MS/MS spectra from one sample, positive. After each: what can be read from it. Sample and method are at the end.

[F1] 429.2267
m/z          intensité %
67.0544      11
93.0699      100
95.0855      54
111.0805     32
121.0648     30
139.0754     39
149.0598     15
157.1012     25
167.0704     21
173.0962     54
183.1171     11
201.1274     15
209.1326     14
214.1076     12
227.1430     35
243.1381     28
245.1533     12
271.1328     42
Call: Ion C25H33O6+, likely [M+H]+ of C25H32O6; structure open. Confidence 0.82. Retention 5.5 min.
Annotated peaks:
  m/z 67.0544 C5H7+
  m/z 93.0699 C7H9+
  m/z 95.0855 C7H11+
  m/z 111.0805 C7H11O+
  m/z 121.0648 C8H9O+
  m/z 139.0754 C8H11O2+
  m/z 149.0598 C9H9O2+
  m/z 157.1012 C12H13+
  m/z 167.0704 C9H11O3+
  m/z 173.0962 C12H13O+
  m/z 183.1171 C14H15+
  m/z 201.1274 C14H17O+
  m/z 209.1326 C16H17+
  m/z 227.1430 C16H19O+
  m/z 243.1381 C16H19O2+
  m/z 245.1533 C16H21O2+
  m/z 271.1328 C17H19O3+

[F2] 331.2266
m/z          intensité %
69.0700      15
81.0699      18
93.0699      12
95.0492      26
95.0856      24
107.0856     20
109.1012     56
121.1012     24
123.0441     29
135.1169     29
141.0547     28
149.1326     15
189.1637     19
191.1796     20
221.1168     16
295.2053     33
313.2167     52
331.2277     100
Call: Ion C21H31O3+, likely [M+H]+ of C21H30O3; structure open. Likely class: Prenol lipids. Confidence 0.89. Retention 5.5 min.
Annotated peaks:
  m/z 69.0700 C5H9+
  m/z 81.0699 C6H9+
  m/z 93.0699 C7H9+
  m/z 95.0492 C6H7O+
  m/z 95.0856 C7H11+
  m/z 107.0856 C8H11+
  m/z 109.1012 C8H13+
  m/z 123.0441 C7H7O2+
  m/z 135.1169 C10H15+
  m/z 141.0547 C7H9O3+
  m/z 149.1326 C11H17+
  m/z 189.1637 C14H21+
  m/z 191.1796 C14H23+
  m/z 221.1168 C13H17O3+
  m/z 295.2053 C21H27O+ (2 H2O lost)
  m/z 313.2167 C21H29O2+ (H2O lost)
  m/z 331.2277 precursor

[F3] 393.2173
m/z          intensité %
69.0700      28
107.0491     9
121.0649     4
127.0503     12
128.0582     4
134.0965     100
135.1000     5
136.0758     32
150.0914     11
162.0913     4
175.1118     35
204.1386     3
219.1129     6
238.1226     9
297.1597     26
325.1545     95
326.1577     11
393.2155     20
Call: Likely Alternarizine A, CC(C)=CCOc1ccc(CC2NC(=O)C(Cc3ccccc3)N(C)C2=O)cc1 or a close isomer (C24H28N2O3, [M+H]+). Confidence 0.72. Retention 5.5 min.
Annotated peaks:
  m/z 69.0700 C5H9+
  m/z 107.0491 C7H7O+
  m/z 127.0503 C5H7N2O2+
  m/z 134.0965 C9H12N+
  m/z 136.0758 C8H10NO+
  m/z 150.0914 C9H12NO+
  m/z 162.0913 C10H12NO+
  m/z 175.1118 C12H15O+
  m/z 219.1129 C12H15N2O2+
  m/z 238.1226 C16H16NO+
  m/z 297.1597 C18H21N2O2+ (C6H8O lost)
  m/z 325.1545 C19H21N2O3+ (C5H8 lost)
  m/z 393.2155 precursor
Possible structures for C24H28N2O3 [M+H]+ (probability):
  72% Alternarizine A, CC(C)=CCOc1ccc(CC2NC(=O)C(Cc3ccccc3)N(C)C2=O)cc1
  28% none of these

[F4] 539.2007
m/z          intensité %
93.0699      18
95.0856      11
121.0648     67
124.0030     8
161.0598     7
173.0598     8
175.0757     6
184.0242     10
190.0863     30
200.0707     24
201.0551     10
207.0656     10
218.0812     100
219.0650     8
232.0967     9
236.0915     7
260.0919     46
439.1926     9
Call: By mass alone: 121.0648 C8H9O+, 95.0856 C7H11+, 93.0699 C7H9+. Retention 5.6 min.

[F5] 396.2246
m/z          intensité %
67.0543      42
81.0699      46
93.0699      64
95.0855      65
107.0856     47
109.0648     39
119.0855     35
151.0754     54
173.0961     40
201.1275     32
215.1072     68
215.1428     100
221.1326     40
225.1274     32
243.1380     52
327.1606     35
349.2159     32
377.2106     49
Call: By mass alone: 119.0855 C9H11+, 109.0648 C7H9O+, 107.0856 C8H11+, 95.0855 C7H11+, 93.0699 C7H9+, 81.0699 C6H9+, 67.0543 C5H7+. Retention 5.5 min.

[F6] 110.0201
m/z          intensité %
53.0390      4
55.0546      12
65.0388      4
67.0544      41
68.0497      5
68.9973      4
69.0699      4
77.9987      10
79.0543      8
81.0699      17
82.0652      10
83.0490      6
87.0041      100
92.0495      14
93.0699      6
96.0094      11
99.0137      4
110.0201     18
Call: Unknown. Retention 5.5 min.

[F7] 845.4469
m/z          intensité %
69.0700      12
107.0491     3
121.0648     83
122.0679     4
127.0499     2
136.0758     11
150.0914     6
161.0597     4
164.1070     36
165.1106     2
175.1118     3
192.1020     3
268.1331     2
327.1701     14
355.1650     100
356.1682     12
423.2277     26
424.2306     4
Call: By mass alone: 164.1070 C10H14NO+, 150.0914 C9H12NO+, 136.0758 C8H10NO+, 121.0648 C8H9O+, 69.0700 C5H9+. Retention 5.4 min.

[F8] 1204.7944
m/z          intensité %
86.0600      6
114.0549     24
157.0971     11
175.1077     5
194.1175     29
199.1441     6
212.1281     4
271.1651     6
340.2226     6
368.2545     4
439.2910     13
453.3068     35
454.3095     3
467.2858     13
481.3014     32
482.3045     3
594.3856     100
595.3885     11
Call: Ion C60H106N11O14+, likely [2M+NH4]+ of C30H51N5O7; structure open. This ion alone may not settle the call. Confidence 0.72. Retention 5.5 min.
Annotated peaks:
  m/z 86.0600 C4H8NO+
  m/z 114.0549 C5H8NO2+
  m/z 157.0971 C7H13N2O2+
  m/z 175.1077 C7H15N2O3+
  m/z 194.1175 C11H16NO2+
  m/z 199.1441 C10H19N2O2+
  m/z 212.1281 C11H18NO3+
  m/z 271.1651 C13H23N2O4+
  m/z 340.2226 C17H30N3O4+

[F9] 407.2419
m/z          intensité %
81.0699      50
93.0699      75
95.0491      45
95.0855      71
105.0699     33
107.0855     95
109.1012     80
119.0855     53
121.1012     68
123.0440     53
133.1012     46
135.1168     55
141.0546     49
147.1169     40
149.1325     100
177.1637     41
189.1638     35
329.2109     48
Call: Best ion formula, uncertain: C23H35O6+. Confidence 0.63. Retention 5.4 min.
Annotated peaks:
  m/z 81.0699 C6H9+
  m/z 93.0699 C7H9+
  m/z 95.0491 C6H7O+
  m/z 95.0855 C7H11+
  m/z 105.0699 C8H9+
  m/z 107.0855 C8H11+
  m/z 109.1012 C8H13+
  m/z 119.0855 C9H11+
  m/z 123.0440 C7H7O2+
  m/z 133.1012 C10H13+
  m/z 135.1168 C10H15+
  m/z 141.0546 C7H9O3+
  m/z 147.1169 C11H15+
  m/z 149.1325 C11H17+
  m/z 177.1637 C13H21+
  m/z 189.1638 C14H21+
  m/z 329.2109 C21H29O3+ (C2H6O3 lost)

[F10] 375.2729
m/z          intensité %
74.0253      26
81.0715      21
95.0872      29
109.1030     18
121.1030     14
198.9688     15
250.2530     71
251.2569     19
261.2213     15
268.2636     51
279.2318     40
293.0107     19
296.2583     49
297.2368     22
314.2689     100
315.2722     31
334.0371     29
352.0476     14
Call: Best ion formula, uncertain: C20H39O6+. This scan alone may not settle the call. Much of the strong signal is not assigned to this ion. Retention 5.4 min.

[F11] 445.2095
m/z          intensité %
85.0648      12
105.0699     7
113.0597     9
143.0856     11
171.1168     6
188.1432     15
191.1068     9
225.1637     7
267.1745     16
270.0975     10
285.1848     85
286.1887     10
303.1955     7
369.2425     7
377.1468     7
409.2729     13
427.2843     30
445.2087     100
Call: Ion C25H30N2NaO4+, likely [M+Na]+ of C25H30N2O4; structure open. This ion alone may not settle the call. Confidence 0.86. Retention 5.4 min.
Annotated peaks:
  m/z 85.0648 C5H9O+
  m/z 105.0699 C8H9+
  m/z 113.0597 C6H9O2+
  m/z 143.0856 C11H11+
  m/z 171.1168 C13H15+
  m/z 188.1432 C13H18N+
  m/z 191.1068 C12H15O2+
  m/z 225.1637 C17H21+
  m/z 267.1745 C19H23O+
  m/z 270.0975 C13H15N2NaO3+•
  m/z 285.1848 C19H25O2+
  m/z 303.1955 C19H27O3+
  m/z 377.1468 C20H22N2NaO4+ (C5H8 lost)
  m/z 445.2087 precursor

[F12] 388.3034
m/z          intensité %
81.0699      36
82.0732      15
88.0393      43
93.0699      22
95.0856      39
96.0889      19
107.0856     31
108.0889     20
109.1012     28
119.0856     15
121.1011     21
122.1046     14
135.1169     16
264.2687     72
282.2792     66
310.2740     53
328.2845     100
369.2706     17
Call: By mass alone: 135.1169 C10H15+, 119.0856 C9H11+, 109.1012 C8H13+, 107.0856 C8H11+, 95.0856 C7H11+, 93.0699 C7H9+, 88.0393 C3H6NO2+, 81.0699 C6H9+. Retention 5.6 min.

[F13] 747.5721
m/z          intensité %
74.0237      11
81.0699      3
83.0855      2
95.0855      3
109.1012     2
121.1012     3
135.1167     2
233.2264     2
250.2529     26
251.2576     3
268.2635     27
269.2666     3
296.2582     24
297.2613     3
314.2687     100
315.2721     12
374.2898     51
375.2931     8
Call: Possibly a dimer of the ion at 374.2898. By mass alone: 74.0237 C2H4NO2+. Candidate ion formulas, none certain: C40H79N2O10+ (score 0.49, explains 86%). Retention 5.5 min.

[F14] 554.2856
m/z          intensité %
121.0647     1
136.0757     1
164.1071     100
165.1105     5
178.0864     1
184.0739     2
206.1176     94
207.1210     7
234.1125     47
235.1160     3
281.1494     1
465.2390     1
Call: Best ion formula, uncertain: C30H40N3O7+. Likely class: Carboxylic acids and derivatives. Confidence 0.78. Retention 5.5 min.
Annotated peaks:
  m/z 164.1071 C10H14NO+
  m/z 206.1176 C12H16NO2+
  m/z 234.1125 C13H16NO3+

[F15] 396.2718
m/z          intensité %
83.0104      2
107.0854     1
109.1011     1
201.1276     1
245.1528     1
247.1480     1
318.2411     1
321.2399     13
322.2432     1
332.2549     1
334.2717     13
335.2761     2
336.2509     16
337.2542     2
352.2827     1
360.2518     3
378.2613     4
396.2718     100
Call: Best ion formula, uncertain: C20H39NNaO5+. Confidence 0.51. Retention 5.6 min.
Annotated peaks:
  m/z 83.0104 C2H4NaO2+
  m/z 107.0854 C8H11+
  m/z 109.1011 C8H13+
  m/z 201.1276 C14H17O+
  m/z 318.2411 C18H33NNaO2+ (C2H6O3 lost)
  m/z 321.2399 C18H34NaO3+ (C2H5NO2 lost)
  m/z 332.2549 C19H35NNaO2+ (CH2O2 + H2O lost)
  m/z 334.2717 C19H37NNaO2+ (CH2O3 lost)
  m/z 336.2509 C18H35NNaO3+ (C2H4O2 lost)
  m/z 352.2827 C19H39NNaO3+ (CO2 lost)
  m/z 378.2613 C20H37NNaO4+ (H2O lost)
  m/z 396.2718 precursor

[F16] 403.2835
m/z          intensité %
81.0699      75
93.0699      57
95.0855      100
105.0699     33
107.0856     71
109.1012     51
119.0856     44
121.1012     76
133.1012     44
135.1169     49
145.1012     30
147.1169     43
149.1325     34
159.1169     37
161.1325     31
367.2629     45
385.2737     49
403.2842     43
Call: [M+H]+ of C25H38O4; best candidate, uncertain: terpestacin, CC1=CCC2(C)C(=O)C(O)=C(C(C)CO)C2CC=C(C)C(O)CCC(C)=CCC1. Confidence 0.51. Retention 5.5 min.
Annotated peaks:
  m/z 81.0699 C6H9+
  m/z 93.0699 C7H9+
  m/z 95.0855 C7H11+
  m/z 105.0699 C8H9+
  m/z 107.0856 C8H11+
  m/z 109.1012 C8H13+
  m/z 119.0856 C9H11+
  m/z 133.1012 C10H13+
  m/z 135.1169 C10H15+
  m/z 145.1012 C11H13+
  m/z 147.1169 C11H15+
  m/z 149.1325 C11H17+
  m/z 159.1169 C12H15+
  m/z 161.1325 C12H17+
  m/z 367.2629 C25H35O2+ (2 H2O lost)
  m/z 385.2737 C25H37O3+ (H2O lost)
  m/z 403.2842 precursor
Possible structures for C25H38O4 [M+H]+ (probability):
  51% terpestacin, CC1=CCC2(C)C(=O)C(O)=C(C(C)CO)C2CC=C(C)C(O)CCC(C)=CCC1
  49% none of these

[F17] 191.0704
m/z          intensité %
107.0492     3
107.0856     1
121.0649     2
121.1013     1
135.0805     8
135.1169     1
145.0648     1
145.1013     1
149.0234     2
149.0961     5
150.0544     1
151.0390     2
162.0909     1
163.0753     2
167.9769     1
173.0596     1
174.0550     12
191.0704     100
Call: Likely calcium adduct ion: CaC5H15N2O3+. Confidence 0.74. Retention 5.5 min.

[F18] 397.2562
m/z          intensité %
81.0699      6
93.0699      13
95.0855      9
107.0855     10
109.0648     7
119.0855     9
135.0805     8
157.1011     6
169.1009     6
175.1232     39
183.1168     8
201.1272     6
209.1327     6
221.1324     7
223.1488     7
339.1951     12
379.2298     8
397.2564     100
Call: Ion C20H38NaO6+, likely [M+Na]+ of C20H38O6; structure open. This ion alone may not settle the call. Confidence 0.83. Retention 5.4 min.
Annotated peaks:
  m/z 81.0699 C6H9+
  m/z 93.0699 C7H9+
  m/z 95.0855 C7H11+
  m/z 107.0855 C8H11+
  m/z 109.0648 C7H9O+
  m/z 119.0855 C9H11+
  m/z 135.0805 C9H11O+
  m/z 157.1011 C12H13+
  m/z 169.1009 C13H13+
  m/z 183.1168 C14H15+
  m/z 201.1272 C14H17O+
  m/z 209.1327 C16H17+
  m/z 397.2564 precursor

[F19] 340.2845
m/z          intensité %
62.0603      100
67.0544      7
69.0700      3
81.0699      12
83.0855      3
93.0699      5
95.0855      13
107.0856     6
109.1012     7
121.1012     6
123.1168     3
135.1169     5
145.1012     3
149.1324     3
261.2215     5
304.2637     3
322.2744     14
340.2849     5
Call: Ion C20H38NO3+, likely [M+H]+ of C20H37NO3; structure open. Confidence 0.90. Retention 5.4 min.
Annotated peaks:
  m/z 62.0603 C2H8NO+
  m/z 67.0544 C5H7+
  m/z 81.0699 C6H9+
  m/z 93.0699 C7H9+
  m/z 95.0855 C7H11+
  m/z 107.0856 C8H11+
  m/z 109.1012 C8H13+
  m/z 135.1169 C10H15+
  m/z 261.2215 C18H29O+ (C2H9NO2 lost)
  m/z 322.2744 C20H36NO2+ (H2O lost)
  m/z 340.2849 precursor

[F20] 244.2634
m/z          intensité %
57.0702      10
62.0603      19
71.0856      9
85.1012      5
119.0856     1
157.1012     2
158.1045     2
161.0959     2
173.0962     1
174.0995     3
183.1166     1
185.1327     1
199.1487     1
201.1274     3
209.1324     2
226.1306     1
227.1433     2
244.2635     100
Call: Ion C15H34NO+, likely [M+H]+ of C15H33NO; structure open. This scan alone may not settle the call. Confidence 0.77. Retention 5.5 min.
Annotated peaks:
  m/z 57.0702 C4H9+
  m/z 62.0603 C2H8NO+
  m/z 71.0856 C5H11+
  m/z 85.1012 C6H13+
  m/z 244.2635 precursor
Possible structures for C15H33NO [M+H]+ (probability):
  13% 2-(tridecan-2-ylamino)ethanol, CCCCCCCCCCCC(C)NCCO
  87% none of these

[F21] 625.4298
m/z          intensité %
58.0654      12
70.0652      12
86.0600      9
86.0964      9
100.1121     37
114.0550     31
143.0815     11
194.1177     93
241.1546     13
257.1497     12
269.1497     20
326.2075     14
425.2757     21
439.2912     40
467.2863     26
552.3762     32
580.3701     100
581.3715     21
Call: By mass alone: 143.0815 C6H11N2O2+, 114.0550 C5H8NO2+, 100.1121 C6H14N+, 86.0964 C5H12N+, 86.0600 C4H8NO+, 70.0652 C4H8N+, 58.0654 C3H8N+. Retention 5.5 min.

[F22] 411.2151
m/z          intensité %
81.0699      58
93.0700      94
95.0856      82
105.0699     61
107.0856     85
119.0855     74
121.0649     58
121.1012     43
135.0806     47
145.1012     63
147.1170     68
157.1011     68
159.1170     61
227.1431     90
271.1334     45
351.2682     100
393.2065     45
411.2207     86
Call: Ion C23H32NaO5+, likely [M+Na]+ of C23H32O5; structure open. This scan alone may not settle the call. Confidence 0.79. Retention 5.6 min.
Annotated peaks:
  m/z 81.0699 C6H9+
  m/z 93.0700 C7H9+
  m/z 95.0856 C7H11+
  m/z 105.0699 C8H9+
  m/z 107.0856 C8H11+
  m/z 119.0855 C9H11+
  m/z 121.0649 C8H9O+
  m/z 135.0806 C9H11O+
  m/z 145.1012 C11H13+
  m/z 147.1170 C11H15+
  m/z 157.1011 C12H13+
  m/z 159.1170 C12H15+
  m/z 227.1431 C16H19O+
  m/z 271.1334 C17H19O3+

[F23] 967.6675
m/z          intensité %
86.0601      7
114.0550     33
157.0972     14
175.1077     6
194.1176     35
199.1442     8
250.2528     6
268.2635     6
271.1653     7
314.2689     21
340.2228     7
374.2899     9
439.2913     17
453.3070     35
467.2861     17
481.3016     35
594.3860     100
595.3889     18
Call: By mass alone: 157.0972 C7H13N2O2+, 114.0550 C5H8NO2+, 86.0601 C4H8NO+. Retention 5.5 min.

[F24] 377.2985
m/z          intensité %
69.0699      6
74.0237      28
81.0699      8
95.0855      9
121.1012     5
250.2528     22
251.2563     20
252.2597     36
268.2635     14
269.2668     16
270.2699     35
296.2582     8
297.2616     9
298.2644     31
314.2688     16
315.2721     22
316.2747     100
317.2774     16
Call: By mass alone: 95.0855 C7H11+, 81.0699 C6H9+, 74.0237 C2H4NO2+, 69.0699 C5H9+. Retention 5.5 min.

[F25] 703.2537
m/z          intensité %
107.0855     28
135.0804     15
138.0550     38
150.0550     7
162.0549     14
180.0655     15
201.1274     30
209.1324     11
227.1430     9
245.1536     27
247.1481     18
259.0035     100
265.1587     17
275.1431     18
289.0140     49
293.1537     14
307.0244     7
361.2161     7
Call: By mass alone: 138.0550 C7H8NO2+, 135.0804 C9H11O+, 107.0855 C8H11+. Retention 5.5 min.

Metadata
Organism or sample type: Alternaria
Acquired on: Q Exactive
Method: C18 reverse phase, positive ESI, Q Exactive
Material: fungal culture extract
Time: 3 weeks
Extract: ethyl acetate
Data set: Chemical and Genetic Fungal Diversity
MassIVE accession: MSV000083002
